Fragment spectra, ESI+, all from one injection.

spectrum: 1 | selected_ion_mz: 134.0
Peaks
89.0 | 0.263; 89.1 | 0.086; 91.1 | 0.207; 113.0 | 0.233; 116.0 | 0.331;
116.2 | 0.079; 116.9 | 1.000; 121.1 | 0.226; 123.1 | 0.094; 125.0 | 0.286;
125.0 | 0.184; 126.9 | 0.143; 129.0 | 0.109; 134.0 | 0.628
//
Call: Reads as inorganic or metal-containing ion. This scan alone may not settle the call. Retention time: 5.0 min.

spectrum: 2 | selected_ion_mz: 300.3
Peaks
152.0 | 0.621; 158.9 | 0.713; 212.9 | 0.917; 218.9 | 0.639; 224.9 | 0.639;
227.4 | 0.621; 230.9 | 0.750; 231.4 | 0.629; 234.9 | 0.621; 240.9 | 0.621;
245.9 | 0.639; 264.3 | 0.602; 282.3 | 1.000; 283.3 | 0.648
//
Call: Tentative composition C18H38NO2+. This scan alone may not settle the call. Retention time: 5.9 min.

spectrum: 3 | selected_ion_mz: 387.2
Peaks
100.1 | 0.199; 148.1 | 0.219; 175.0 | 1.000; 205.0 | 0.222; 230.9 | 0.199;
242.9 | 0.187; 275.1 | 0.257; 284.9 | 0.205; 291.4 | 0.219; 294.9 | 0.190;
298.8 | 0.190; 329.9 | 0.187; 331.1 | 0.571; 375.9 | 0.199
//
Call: Tentative composition C21H27N2O5+. This scan alone may not settle the call. Retention time: 5.5 min.

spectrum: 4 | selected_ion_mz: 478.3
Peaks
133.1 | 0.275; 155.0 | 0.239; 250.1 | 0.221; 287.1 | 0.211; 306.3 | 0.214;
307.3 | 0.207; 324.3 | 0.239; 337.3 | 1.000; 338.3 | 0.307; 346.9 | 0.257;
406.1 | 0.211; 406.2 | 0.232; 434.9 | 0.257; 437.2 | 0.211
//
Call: Tentative composition C23H45NO7P+. This scan alone may not settle the call. Retention time: 6.0 min.

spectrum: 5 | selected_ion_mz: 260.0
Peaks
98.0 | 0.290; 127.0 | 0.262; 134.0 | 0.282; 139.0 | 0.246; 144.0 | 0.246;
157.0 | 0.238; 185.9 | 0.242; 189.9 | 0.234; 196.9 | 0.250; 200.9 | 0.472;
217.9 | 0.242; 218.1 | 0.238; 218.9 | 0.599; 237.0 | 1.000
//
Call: Tentative composition C5H7ClNO7S+. This scan alone may not settle the call. Retention time: 5.2 min.

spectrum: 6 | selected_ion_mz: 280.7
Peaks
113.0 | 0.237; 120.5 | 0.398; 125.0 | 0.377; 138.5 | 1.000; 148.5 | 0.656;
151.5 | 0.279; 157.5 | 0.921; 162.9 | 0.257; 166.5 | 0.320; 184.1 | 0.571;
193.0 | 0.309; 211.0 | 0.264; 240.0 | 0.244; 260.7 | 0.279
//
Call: Reads as inorganic or metal-containing ion. This scan alone may not settle the call. Retention time: 6.4 min.

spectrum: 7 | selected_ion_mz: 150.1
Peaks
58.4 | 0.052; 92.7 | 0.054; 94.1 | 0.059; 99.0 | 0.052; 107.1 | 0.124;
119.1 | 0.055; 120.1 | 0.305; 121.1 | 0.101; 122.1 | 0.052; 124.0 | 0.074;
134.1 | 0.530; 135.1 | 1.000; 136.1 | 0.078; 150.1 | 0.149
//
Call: Tentative composition C10H16N+. This scan alone may not settle the call. Retention time: 5.0 min.

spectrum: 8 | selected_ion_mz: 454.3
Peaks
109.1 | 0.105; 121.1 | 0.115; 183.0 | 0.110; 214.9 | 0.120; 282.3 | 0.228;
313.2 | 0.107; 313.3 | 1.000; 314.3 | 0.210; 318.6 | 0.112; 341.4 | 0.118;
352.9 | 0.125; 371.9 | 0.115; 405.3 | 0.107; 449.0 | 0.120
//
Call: Tentative composition C21H45NO7P+. This scan alone may not settle the call. Retention time: 6.2 min.

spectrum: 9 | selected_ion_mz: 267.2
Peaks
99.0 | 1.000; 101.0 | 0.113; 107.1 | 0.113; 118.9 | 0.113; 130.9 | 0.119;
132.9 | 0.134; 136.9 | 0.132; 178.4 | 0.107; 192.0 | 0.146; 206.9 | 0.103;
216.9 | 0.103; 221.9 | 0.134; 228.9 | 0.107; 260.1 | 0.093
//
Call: Composition C12H28O4P+; not identified further. This scan alone may not settle the call. Retention time: 6.1 min.

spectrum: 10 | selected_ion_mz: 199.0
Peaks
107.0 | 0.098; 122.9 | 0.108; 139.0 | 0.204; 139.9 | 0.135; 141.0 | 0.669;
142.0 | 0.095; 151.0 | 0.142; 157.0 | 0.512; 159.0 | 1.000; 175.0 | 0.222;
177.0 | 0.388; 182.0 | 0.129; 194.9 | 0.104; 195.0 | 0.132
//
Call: Reads as inorganic or metal-containing ion. This scan alone may not settle the call. Retention time: 5.8 min.

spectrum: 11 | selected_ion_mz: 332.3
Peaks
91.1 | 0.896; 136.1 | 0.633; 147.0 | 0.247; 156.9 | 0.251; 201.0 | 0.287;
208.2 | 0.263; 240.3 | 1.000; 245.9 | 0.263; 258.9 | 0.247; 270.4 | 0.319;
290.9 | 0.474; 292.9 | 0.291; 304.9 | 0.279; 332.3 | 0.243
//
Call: Tentative composition C23H42N+. This scan alone may not settle the call. Retention time: 6.4 min.

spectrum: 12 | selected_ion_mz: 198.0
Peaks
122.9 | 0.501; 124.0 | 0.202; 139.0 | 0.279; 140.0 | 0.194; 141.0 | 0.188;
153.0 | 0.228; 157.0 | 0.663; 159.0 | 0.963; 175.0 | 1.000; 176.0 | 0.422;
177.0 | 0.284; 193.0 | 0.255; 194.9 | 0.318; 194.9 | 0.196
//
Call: Reads as inorganic or metal-containing ion. This scan alone may not settle the call. Retention time: 5.9 min.

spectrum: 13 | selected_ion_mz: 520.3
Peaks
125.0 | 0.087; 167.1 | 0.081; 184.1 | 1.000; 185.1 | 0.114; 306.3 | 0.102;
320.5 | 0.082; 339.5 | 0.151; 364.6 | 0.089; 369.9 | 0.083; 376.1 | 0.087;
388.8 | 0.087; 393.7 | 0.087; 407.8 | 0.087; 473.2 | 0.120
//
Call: Tentatively the lipid LPC 18:2 (C26H50NO7P, [M+H]+). This scan alone may not settle the call. Retention time: 6.0 min.

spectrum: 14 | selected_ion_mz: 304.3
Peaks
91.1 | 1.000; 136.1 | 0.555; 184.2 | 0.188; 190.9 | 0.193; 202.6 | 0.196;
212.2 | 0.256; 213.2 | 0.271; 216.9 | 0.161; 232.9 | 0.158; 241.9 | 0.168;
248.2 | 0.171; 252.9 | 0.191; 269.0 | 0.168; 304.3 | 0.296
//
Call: Tentative composition C21H38N+. This scan alone may not settle the call. Retention time: 5.8 min.

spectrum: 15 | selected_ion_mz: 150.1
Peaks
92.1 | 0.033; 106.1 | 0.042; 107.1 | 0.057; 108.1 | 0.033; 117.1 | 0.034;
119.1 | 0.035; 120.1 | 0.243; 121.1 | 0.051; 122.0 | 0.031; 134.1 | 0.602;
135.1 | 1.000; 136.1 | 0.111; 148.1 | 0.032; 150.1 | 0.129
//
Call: Tentative composition C10H16N+. This scan alone may not settle the call. Retention time: 6.3 min.

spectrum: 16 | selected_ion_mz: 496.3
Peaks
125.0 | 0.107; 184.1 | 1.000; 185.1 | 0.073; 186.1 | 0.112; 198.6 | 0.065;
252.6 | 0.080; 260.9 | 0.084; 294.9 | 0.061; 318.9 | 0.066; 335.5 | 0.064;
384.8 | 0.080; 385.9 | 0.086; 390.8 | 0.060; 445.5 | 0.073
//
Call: Composition C24H51NO7P+; not identified further. Likely class: Glycerophospholipids. This scan alone may not settle the call. Retention time: 6.2 min.

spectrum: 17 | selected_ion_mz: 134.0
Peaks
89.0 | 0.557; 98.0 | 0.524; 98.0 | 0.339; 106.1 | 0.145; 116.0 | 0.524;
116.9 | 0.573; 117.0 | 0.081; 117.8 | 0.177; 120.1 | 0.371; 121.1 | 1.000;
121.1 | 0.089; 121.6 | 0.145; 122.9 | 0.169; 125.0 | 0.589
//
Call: Reads as inorganic or metal-containing ion. This scan alone may not settle the call. Retention time: 6.4 min.

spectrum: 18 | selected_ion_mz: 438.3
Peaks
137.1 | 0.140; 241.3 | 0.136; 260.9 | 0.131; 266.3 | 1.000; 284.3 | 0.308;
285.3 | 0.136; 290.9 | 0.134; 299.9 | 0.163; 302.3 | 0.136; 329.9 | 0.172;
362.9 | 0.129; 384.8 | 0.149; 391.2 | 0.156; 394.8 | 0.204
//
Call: Composition C21H45NO6P+; not identified further. This scan alone may not settle the call. Retention time: 6.4 min.

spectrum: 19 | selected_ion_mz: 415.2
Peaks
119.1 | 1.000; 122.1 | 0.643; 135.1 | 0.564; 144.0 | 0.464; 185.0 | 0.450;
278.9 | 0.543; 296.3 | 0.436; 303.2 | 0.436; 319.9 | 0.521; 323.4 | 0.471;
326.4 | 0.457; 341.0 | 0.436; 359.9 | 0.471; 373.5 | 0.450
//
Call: Tentative composition C24H31O6+. This scan alone may not settle the call. Retention time: 6.0 min.

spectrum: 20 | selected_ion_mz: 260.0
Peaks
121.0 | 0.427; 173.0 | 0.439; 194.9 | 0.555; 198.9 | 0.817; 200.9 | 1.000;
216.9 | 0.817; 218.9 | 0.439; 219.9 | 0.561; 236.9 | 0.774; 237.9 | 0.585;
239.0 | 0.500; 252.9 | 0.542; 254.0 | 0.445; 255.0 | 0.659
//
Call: Tentative composition C7H9Cl3NO3+. This scan alone may not settle the call. Retention time: 4.6 min.

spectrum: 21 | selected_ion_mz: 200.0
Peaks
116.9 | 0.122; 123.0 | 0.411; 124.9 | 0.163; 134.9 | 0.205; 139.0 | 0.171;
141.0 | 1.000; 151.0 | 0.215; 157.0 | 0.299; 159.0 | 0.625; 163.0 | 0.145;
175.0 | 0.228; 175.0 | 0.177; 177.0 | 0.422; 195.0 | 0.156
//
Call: Reads as inorganic or metal-containing ion. This scan alone may not settle the call. Retention time: 5.1 min.

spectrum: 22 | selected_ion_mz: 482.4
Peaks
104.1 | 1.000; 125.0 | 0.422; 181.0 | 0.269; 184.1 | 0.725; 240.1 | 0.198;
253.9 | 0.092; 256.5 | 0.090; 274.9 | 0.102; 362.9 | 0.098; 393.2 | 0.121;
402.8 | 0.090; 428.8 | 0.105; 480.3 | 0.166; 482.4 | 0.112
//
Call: Tentative composition C24H53NO6P+. Another ion of the same compound would help confirm this. Retention time: 6.5 min.

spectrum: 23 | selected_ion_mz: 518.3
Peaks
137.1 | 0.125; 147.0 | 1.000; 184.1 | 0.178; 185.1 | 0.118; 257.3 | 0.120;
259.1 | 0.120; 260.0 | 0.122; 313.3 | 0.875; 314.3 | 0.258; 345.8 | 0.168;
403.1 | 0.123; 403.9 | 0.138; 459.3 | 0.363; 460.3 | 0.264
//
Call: Tentatively the lipid LPC 16:0 (C24H50NO7P, [M+Na]+). This scan alone may not settle the call. Retention time: 6.2 min.

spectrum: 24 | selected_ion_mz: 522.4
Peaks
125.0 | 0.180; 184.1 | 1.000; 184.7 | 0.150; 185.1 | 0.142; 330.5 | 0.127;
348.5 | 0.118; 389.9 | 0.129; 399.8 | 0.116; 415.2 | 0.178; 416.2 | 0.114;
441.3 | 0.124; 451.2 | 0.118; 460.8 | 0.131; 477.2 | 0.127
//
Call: Composition C26H53NO7P+; not identified further. This scan alone may not settle the call. Retention time: 6.4 min.

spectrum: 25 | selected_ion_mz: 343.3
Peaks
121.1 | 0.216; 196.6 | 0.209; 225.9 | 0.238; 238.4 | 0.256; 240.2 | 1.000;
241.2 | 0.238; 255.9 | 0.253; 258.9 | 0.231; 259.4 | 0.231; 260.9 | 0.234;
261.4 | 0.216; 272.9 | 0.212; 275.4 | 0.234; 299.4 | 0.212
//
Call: Tentative composition C19H39N2O3+. This scan alone may not settle the call. Retention time: 5.1 min.

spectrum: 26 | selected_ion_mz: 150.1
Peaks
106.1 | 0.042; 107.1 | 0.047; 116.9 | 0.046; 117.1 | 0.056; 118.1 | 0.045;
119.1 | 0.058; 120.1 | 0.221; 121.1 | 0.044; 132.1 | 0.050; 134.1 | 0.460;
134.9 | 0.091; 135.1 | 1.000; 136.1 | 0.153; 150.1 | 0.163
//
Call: Composition C10H16N+; not identified further. Likely class: Pyridines and derivatives. This scan alone may not settle the call. Retention time: 5.7 min.

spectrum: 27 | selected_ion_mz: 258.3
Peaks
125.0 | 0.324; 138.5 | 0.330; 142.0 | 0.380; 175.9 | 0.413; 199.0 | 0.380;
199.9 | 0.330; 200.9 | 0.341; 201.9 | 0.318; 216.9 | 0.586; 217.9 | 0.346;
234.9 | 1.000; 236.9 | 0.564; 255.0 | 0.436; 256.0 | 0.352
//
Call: Tentative composition C16H36NO+. This scan alone may not settle the call. Retention time: 6.5 min.

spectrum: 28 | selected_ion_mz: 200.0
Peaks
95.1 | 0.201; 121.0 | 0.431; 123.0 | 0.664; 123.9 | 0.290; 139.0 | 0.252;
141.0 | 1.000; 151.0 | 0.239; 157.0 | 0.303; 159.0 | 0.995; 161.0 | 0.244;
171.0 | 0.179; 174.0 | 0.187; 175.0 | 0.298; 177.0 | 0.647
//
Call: Reads as inorganic or metal-containing ion. This scan alone may not settle the call. Retention time: 5.9 min.

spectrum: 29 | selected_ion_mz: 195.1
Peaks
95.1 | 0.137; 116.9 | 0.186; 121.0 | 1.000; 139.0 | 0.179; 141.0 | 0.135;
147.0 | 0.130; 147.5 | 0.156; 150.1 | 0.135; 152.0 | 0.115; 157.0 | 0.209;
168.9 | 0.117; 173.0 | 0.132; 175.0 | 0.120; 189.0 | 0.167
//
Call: Tentative composition C11H15O3+. This scan alone may not settle the call. Retention time: 5.6 min.

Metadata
Sample origin: Homo sapiens
Acquired on: maXis
Preparation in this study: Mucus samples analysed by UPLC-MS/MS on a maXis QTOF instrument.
This injection: material: sinus mucus
Dataset: CF sinusitis samples
